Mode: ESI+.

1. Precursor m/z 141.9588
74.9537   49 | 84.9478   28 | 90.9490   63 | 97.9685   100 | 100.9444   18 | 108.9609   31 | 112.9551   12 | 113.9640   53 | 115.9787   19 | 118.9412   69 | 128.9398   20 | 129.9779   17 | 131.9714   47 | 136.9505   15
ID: Likely inorganic or metal-containing ion. It comes off at 14 s.

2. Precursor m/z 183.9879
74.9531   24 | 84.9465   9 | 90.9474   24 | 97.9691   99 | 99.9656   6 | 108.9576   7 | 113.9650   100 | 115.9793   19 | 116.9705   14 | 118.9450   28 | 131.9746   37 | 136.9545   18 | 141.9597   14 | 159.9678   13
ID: Likely inorganic or metal-containing ion. It comes off at 14 s.

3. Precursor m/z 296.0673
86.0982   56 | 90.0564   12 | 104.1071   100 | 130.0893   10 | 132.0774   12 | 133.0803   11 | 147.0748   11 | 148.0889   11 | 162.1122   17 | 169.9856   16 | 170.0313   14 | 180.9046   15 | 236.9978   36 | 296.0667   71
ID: [M+K]+ of C8H20NO6P, probably Glycero-3-phosphocholine, C[N+](C)(C)CCOP(=O)([O-])OCC(O)CO. Class: Glycerophospholipids. This scan alone may not settle the call. It comes off at 18 s.
Peaks:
- 86.0982 C5H12N+
- 90.0564 C3H8NO2+
- 104.1071 C5H14NO+ choline
- 162.1122 C7H16NO3+
- 296.0667 precursor
Chance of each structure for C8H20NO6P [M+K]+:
- Glycero-3-phosphocholine, C[N+](C)(C)CCOP(=O)([O-])OCC(O)CO 0.82
- none of these 0.18

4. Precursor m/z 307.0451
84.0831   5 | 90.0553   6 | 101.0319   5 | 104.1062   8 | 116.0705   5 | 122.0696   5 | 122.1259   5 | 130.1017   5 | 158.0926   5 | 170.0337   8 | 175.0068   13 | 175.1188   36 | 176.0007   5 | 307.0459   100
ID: By mass alone: 116.0705 C5H10NO2+, 104.1062 C5H14NO+, 90.0553 C3H8NO2+. Possible markers: 104.1062 (choline). It comes off at 21 s.

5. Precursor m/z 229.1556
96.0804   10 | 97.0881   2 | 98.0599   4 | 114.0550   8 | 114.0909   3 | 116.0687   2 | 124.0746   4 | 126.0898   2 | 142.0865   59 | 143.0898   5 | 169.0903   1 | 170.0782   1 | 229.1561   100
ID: [M]+ of C11H21N2O3; best candidate, uncertain: Tmap, CC(C(=O)N1CCCC1C(=O)[O-])[N+](C)(C)C. It comes off at 22 s.
Peaks:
- 96.0804 C6H10N+
- 98.0599 C5H8NO+
- 114.0550 C5H8NO2+
- 114.0909 C6H12NO+
- 124.0746 C7H10NO+
- 142.0865 C7H12NO2+ (loss of C4H9NO)
- 229.1561 precursor
Chance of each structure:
- Tmap, CC(C(=O)N1CCCC1C(=O)[O-])[N+](C)(C)C as [M]+ 0.69
- C[N+](C)(C)CCC(=O)N1CCCC1C(=O)O as [M]+ (in silico) 0.03
- none of these 0.28

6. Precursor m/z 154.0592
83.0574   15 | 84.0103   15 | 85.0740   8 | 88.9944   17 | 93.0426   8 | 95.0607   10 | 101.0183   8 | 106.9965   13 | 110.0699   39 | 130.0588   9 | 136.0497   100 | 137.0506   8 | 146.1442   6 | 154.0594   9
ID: Tentative composition C4H9N3NaO2+. This scan alone may not settle the call. It comes off at 22 s.
Peaks:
- 83.0574 C2H8N2Na+ (loss of C2HNO2)
- 93.0426 C3H6N2Na+ (loss of CH3NO2)
- 110.0699 C3H9N3Na+ (loss of CO2)
- 136.0497 C4H7N3NaO+ (loss of H2O)
- 154.0594 precursor
Chance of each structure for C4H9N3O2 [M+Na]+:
- Creatine, CN(CC(=O)O)C(=N)N 0.28
- none of these 0.72

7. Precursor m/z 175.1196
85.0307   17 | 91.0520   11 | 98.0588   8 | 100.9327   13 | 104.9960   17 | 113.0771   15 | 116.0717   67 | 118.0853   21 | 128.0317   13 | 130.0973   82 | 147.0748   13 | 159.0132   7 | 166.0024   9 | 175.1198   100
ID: [M+H]+ of C6H14N4O2; best candidate, uncertain: Arginine, NC(N)=NCCCC(N)C(=O)O. Class: Carboxylic acids and derivatives. It comes off at 23 s.
Peaks:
- 91.0520 C2H7N2O2+ (loss of C4H8N2)
- 116.0717 C5H10NO2+ (loss of CH5N3)
- 118.0853 C5H12NO2+ (loss of CH3N3)
- 130.0973 C5H12N3O+ (loss of CH3NO)
- 175.1198 precursor
Chance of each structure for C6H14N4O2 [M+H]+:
- Arginine, NC(N)=NCCCC(N)C(=O)O 0.59
- none of these 0.41

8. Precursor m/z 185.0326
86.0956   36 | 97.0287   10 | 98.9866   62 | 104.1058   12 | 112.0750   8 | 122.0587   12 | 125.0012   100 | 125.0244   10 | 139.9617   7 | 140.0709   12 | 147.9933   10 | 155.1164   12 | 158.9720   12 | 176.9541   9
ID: No annotation. It comes off at 23 s.

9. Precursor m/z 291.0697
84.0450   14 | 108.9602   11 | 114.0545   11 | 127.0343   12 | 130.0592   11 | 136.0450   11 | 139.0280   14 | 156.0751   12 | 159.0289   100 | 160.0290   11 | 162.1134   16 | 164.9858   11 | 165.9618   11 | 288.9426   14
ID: [M+Na]+ of C10H12N4O5; best candidate, uncertain: Inosine, O=c1nc[nH]c2c1ncn2C1OC(CO)C(O)C1O. Class: Purine nucleosides. This scan alone may not settle the call. It comes off at 25 s.
Peaks:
- 84.0450 C4H6NO+
Chance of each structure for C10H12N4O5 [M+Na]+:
- Inosine, O=c1nc[nH]c2c1ncn2C1OC(CO)C(O)C1O 0.69
- Allopurinol riboside, OCC1OC(n2ncc3c(O)ncnc32)C(O)C1O 0.04
- none of these 0.27

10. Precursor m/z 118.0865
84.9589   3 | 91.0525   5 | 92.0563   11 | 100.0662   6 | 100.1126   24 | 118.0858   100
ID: Tentative composition C5H12NO2+. It comes off at 26 s.

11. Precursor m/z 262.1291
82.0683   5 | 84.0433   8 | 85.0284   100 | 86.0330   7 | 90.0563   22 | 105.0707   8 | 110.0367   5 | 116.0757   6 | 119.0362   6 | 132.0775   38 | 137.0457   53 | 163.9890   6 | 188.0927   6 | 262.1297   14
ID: A weak lead: CAR 4:1;O2, C11H19NO6, [M+H]+. This scan alone may not settle the call. It comes off at 31 s.
Peaks:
- 84.0433 C4H6NO+
- 85.0284 C4H5O2+
- 90.0563 C3H8NO2+
- 105.0707 C8H9+
- 137.0457 C4H9O5+
- 188.0927 C8H14NO4+ (loss of C3H6O2)
- 262.1297 precursor

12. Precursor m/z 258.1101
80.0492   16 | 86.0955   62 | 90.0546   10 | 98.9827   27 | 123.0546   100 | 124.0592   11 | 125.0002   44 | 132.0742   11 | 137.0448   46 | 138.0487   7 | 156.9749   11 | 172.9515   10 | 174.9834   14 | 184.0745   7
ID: The ion is C8H21NO6P+. It comes off at 31 s.

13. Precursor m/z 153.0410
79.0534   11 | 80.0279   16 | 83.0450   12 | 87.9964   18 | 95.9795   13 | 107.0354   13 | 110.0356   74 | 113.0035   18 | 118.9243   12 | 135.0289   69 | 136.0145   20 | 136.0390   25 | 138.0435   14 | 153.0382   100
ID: Losses from the precursor: NH3 to 136.0145, HNCO to 110.0356, CH2O2 to 107.0354. Tentative formulas, best first: C5H5N4O2+ (42% of fragment height). The first would be C5H4N4O2 as [M+H]+. If C5H5N4O2+: assigned ions: 135.0289 C5H3N4O+, 110.0356 C4H4N3O+, 107.0354 C4H3N4+. It comes off at 36 s.

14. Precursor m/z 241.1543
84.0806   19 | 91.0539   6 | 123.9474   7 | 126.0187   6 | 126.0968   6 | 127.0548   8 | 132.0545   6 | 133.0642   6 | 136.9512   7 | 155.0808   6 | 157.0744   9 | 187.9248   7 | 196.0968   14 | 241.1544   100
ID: Tentative composition C12H21N2O3+. This scan alone may not settle the call. It comes off at 42 s.
Peaks:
- 84.0806 C5H10N+
- 91.0539 C7H7+
- 126.0187 C5H4NO3+
- 127.0548 C10H7+
- 133.0642 C9H9O+
- 155.0808 C7H11N2O2+ (loss of C5H10O)
- 157.0744 C10H9N2+ (loss of C2H12O3)
- 196.0968 C10H14NO3+ (loss of C2H7N)
- 241.1544 precursor

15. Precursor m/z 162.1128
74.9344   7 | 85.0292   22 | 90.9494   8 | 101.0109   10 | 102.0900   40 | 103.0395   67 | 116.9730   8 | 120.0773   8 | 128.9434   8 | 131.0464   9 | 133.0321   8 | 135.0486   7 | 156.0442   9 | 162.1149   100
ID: Losses from the precursor: C3H9N to 103.0395. Tentative formulas, best first: C7H16NO3+ (38% of fragment height). It comes off at 47 s.

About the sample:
Species: Mus musculus
MS platform: maXis
Material: heart tissue
Health: uninfected control
Dataset: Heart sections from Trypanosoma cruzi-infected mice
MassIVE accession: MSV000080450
